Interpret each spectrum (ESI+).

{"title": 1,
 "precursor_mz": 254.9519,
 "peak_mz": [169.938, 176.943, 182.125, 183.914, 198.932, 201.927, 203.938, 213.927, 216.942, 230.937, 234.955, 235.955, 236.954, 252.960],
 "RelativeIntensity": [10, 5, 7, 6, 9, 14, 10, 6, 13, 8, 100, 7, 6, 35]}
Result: Reads as inorganic or metal-containing ion. RT = 1.2 min

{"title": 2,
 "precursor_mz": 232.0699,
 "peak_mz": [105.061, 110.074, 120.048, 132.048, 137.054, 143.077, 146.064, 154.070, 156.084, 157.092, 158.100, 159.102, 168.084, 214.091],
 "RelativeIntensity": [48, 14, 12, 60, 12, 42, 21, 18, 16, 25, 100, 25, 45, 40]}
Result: Unknown. RT = 3.0 min

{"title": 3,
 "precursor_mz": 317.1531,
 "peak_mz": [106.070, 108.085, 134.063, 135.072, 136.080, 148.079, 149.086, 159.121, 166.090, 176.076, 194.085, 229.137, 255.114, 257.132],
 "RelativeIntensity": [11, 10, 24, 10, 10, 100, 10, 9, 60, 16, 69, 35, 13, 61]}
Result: Mass differences fit C2H4O2 to 257.132. Ranked ion formulas (unconfirmed): C14H25N2O4S+ (86% of fragment height). RT = 4.3 min

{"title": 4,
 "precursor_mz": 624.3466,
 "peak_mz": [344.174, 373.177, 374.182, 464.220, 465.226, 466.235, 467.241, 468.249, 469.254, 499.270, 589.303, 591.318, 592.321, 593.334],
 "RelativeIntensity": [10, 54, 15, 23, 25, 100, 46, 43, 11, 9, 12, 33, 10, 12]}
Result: Ion formula probably C33H46N5O7+. This ion alone may not settle the call. RT = 4.5 min.
Peaks: 589.303 C33H41N4O6+

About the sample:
Organism or sample type: Mus musculus
Instrument: impact
Time: day 35 post-infection
Treatment: Trypanosoma cruzi infection (CL+Luc)
Material: feces
Health: Chagas disease (infected)
Method: LC-MS C18 positive ESI, maXis Impact
Latitude and longitude as deposited: 32.84 N, 117.26 W
Infection phase: post
Extract: 50% methanol
Keywords: Chagas, fecal, Trypanosoma cruzi
